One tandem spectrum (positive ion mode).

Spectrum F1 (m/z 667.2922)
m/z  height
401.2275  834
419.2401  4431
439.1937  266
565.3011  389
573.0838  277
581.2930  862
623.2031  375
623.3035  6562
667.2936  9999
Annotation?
Precursor loses CO2 to 623.3035, C3H2O3 to 581.2930. RT 389 s.

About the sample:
Organism listed for the study: Viridiplantae
Acquired on: Orbitrap Fusion
Setting: botanical garden, adult live plants
Project: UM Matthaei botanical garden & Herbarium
Tags: Plant peptides
